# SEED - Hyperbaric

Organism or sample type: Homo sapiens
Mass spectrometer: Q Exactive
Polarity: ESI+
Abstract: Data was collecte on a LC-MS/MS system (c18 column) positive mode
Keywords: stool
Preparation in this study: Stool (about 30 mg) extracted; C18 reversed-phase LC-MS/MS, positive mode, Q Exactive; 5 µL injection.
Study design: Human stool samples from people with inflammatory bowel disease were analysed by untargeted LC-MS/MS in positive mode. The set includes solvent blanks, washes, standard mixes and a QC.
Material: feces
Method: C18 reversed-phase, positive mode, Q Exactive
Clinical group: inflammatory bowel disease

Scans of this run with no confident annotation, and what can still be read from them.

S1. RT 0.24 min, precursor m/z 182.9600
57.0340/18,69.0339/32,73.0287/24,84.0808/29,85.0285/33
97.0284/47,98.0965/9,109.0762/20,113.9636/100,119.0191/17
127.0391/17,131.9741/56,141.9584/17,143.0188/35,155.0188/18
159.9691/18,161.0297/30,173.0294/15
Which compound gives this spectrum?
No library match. No formula scored well.

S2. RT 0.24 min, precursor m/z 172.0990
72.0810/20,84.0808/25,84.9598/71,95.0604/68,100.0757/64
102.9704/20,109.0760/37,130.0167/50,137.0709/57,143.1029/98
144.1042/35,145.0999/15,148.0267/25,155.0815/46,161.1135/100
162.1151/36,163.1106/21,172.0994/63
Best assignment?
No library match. No formula scored well. Fragments with one fitting formula: 109.0760 C6H9N2+, 95.0604 C5H7N2+, 72.0810 C4H10N+.

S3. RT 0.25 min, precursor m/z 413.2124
70.0655/30 C4H8N+,72.0810/98 C4H10N+,85.0285/42 C4H5O2+,89.1072/17 C4H13N2+,127.0387/29 C6H7O3+
131.1178/20 C6H15N2O+,145.0496/18 C6H9O4+,198.1125/59 C10H16NO3+,215.1393/77 C10H19N2O3+,216.1236/54 C10H18NO4+
233.1492/49 C10H21N2O4+,234.1332/37 C10H20NO5+,246.0523/25,247.0485/50,251.1600/100 C10H23N2O5+
307.0698/21,377.1923/19 C16H29N2O8+ (loss of 2 H2O),413.2136/60 C16H33N2O10+ (precursor)
Identity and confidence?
Ion formula probably C16H33N2O10+.
